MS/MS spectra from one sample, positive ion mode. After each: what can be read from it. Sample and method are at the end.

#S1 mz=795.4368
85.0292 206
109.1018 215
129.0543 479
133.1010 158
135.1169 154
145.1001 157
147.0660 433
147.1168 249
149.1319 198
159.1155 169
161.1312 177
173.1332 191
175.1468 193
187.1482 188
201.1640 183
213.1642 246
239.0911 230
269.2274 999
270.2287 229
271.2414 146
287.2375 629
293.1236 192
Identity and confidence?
Low-mass fragments fit 173.1332 C13H17+, 149.1319 C11H17+, 147.1168 C11H15+, 135.1169 C10H15+, 133.1010 C10H13+, 109.1018 C8H13+. Elutes at 4.5 min.

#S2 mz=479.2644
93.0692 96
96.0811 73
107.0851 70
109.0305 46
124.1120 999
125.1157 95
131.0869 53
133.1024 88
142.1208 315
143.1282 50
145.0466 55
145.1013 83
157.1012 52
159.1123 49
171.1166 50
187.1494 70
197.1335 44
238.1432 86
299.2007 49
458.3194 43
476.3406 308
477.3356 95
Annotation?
Low-mass fragments fit 171.1166 C13H15+, 157.1012 C12H13+, 145.1013 C11H13+, 124.1120 C8H14N+, 107.0851 C8H11+, 96.0811 C6H10N+, 93.0692 C7H9+. Elutes at 4.6 min.

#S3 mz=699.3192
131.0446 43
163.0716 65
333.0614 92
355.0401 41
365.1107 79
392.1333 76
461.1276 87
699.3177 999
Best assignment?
The ion is C32H52NaO15+. This ion alone may not settle the call. Elutes at 4.4 min.

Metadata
Source given for the study: food metagenome
Mass spectrometer: maXis
Sample: extract: ethanol-water (19:1); material: Hot_pepper_sauce; food category: food_source_plant; method: C18 reverse phase UHPLC, ESI positive, Bruker maXis impact HD; setting: solid material, frozen
Title: GFOP - Food - Beverage - Data set 1
Repository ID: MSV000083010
